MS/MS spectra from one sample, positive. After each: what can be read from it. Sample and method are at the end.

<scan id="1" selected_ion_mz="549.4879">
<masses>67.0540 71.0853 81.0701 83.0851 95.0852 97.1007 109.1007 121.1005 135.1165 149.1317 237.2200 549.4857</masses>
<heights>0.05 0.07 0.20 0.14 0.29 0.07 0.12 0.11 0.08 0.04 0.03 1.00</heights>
<ion>"C5H7+" "C5H11+" "C6H9+" "C6H11+" "C7H11+" "C7H13+" "C8H13+" "C9H13+" "C10H15+" "C11H17+" "C16H29O+" "precursor"</ion>
</scan>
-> C35H65O4+; most likely C35H66O5 as [M+H-H2O]+. No structure assigned. Likely class: Glycerolipids. RT 19.0 min.

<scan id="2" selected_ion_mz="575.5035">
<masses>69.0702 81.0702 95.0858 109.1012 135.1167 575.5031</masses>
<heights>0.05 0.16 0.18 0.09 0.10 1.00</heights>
<ion>"C5H9+" "C6H9+" "C7H11+" "C8H13+" "C10H15+" "precursor"</ion>
</scan>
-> Best ion formula, uncertain: C37H67O4+. RT 19.0 min.

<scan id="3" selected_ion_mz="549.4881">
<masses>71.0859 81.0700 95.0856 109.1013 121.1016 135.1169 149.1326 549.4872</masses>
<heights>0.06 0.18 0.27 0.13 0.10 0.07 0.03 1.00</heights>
<ion>"C5H11+" "C6H9+" "C7H11+" "C8H13+" "C9H13+" "C10H15+" "C11H17+" "precursor"</ion>
</scan>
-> Best ion formula, uncertain: C35H65O4+. RT 19.2 min.

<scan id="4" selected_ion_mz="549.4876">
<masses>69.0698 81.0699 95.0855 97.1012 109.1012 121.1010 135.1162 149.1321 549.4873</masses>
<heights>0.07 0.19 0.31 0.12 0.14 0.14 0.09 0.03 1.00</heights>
<ion>"C5H9+" "C6H9+" "C7H11+" "C7H13+" "C8H13+" "C9H13+" "C10H15+" "C11H17+" "precursor"</ion>
</scan>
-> Best ion formula, uncertain: C35H65O4+. RT 19.2 min.

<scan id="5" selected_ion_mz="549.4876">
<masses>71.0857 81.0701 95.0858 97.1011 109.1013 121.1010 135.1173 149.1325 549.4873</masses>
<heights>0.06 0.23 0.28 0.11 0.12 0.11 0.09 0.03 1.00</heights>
<ion>"C5H11+" "C6H9+" "C7H11+" "C7H13+" "C8H13+" "C9H13+" "C10H15+" "C11H17+" "precursor"</ion>
</scan>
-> Best ion formula, uncertain: C35H65O4+. RT 19.2 min.

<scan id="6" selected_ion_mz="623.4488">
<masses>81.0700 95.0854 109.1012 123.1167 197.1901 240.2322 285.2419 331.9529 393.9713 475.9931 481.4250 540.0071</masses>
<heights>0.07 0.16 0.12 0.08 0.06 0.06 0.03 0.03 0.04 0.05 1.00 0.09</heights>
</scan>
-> Candidate ion formulas, none certain: C31H63N2O10+ 0.64; C36H63O8+ 0.10. If right, neutral C31H59NO10, [M+NH4]+. If C31H63N2O10+: main product ions: 481.4250 C30H57O4+, 240.2322 C15H30NO+, 197.1901 C13H25O+, 123.1167 C9H15+, 109.1012 C8H13+, 95.0854 C7H11+, 81.0700 C6H9+. RT 19.3 min.

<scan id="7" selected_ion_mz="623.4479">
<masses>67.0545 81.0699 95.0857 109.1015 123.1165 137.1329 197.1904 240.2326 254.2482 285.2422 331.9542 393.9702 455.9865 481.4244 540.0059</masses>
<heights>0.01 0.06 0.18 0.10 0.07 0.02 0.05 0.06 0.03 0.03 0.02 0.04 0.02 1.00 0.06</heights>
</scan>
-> Fragments with one fitting formula: 123.1165 C9H15+, 109.1015 C8H13+, 95.0857 C7H11+, 81.0699 C6H9+. Candidate ion formulas, none certain: C31H63N2O10+ 0.11. RT 19.3 min.

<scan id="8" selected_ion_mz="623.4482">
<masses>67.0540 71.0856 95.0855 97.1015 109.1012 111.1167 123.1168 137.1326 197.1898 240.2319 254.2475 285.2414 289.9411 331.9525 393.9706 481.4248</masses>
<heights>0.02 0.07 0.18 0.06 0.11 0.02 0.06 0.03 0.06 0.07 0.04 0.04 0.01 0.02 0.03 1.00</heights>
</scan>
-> Fragments with one fitting formula: 123.1168 C9H15+, 109.1012 C8H13+, 97.1015 C7H13+, 95.0855 C7H11+, 71.0856 C5H11+. Candidate ion formulas, none certain: C31H63N2O10+ 0.14. RT 19.4 min.

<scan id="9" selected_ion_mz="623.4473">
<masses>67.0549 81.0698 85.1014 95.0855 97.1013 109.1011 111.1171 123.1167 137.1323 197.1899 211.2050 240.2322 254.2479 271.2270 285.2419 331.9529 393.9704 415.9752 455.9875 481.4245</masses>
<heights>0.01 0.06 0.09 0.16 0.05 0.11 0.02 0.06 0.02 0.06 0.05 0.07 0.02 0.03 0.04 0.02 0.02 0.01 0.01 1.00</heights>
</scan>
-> Fragments with one fitting formula: 123.1167 C9H15+, 109.1011 C8H13+, 95.0855 C7H11+, 85.1014 C6H13+, 81.0698 C6H9+. Candidate ion formulas, none certain: C31H63N2O10+ 0.08. RT 19.6 min.

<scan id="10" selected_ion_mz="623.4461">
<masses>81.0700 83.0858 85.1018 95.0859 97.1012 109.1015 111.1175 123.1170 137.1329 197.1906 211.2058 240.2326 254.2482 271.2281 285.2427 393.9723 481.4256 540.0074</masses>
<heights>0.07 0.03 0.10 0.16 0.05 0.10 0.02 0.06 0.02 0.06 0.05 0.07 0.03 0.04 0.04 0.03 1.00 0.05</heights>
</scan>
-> Fragments with one fitting formula: 123.1170 C9H15+, 109.1015 C8H13+, 97.1012 C7H13+, 95.0859 C7H11+, 85.1018 C6H13+, 81.0700 C6H9+. RT 19.6 min.

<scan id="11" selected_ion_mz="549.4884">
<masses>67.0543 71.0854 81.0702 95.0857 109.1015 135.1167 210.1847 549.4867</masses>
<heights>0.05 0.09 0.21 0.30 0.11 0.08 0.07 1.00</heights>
<ion>"C5H7+" "C5H11+" "C6H9+" "C7H11+" "C8H13+" "C10H15+" "" "precursor"</ion>
</scan>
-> Best ion formula, uncertain: C35H65O4+. RT 19.7 min.

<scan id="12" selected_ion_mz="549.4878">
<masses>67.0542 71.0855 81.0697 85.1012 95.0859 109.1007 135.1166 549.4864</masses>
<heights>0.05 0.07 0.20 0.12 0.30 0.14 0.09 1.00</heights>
<ion>"C5H7+" "C5H11+" "C6H9+" "C6H13+" "C7H11+" "C8H13+" "C10H15+" "precursor"</ion>
</scan>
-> Best ion formula, uncertain: C35H65O4+. RT 19.7 min.

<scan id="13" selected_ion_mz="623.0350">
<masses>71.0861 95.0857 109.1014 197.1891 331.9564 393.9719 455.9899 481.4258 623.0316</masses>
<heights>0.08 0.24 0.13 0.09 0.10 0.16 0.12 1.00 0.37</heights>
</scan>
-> Fragments with one fitting formula: 109.1014 C8H13+, 95.0857 C7H11+, 71.0861 C5H11+. RT 19.9 min.

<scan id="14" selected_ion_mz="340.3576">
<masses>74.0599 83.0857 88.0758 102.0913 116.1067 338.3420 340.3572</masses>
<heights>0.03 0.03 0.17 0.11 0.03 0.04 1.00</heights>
<ion>"C3H8NO+" "C6H11+" "C4H10NO+" "C5H12NO+" "C6H14NO+" "" "precursor"</ion>
</scan>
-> [M+H]+ of C22H45NO; a weak lead is Docosanamide, CCCCCCCCCCCCCCCCCCCCCC(N)=O or something close to it. Likely class: Fatty Acyls. RT 20.2 min.
Chance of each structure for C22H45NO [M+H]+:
  0.69 Docosanamide, CCCCCCCCCCCCCCCCCCCCCC(N)=O
  0.03 amylamine-C17:0, CCCCCCCCCCCCCCCCC(=O)NCCCCC
  0.28 none of these

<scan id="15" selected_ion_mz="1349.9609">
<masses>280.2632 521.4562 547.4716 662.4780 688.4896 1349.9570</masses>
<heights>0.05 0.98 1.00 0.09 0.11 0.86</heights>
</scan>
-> The ion is C70H140N2NaO16P2+. This ion alone may not settle the call. Much of the strong signal is not assigned to this ion. RT 23.8 min.

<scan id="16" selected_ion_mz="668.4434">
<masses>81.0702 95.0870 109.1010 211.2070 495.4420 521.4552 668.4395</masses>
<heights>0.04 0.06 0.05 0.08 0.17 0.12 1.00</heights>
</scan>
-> Fragments with one fitting formula: 109.1010 C8H13+, 81.0702 C6H9+. RT 23.9 min.

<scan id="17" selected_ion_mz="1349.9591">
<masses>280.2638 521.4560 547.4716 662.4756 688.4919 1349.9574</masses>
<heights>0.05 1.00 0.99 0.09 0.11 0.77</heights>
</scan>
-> Best ion formula, uncertain: C70H140N2NaO16P2+. This ion alone may not settle the call. Much of the strong signal is not assigned to this ion. RT 24.0 min.

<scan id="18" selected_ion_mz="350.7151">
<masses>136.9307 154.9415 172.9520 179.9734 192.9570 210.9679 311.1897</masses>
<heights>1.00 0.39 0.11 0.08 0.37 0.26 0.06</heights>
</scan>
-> Reads as inorganic or metal-containing ion. RT 24.1 min.

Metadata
Organism: Pseudoalteromonas
Mass spectrometer: impact II
Extract: Lyophilized
Medium: agar
Strain: Cnat-2-18
Title: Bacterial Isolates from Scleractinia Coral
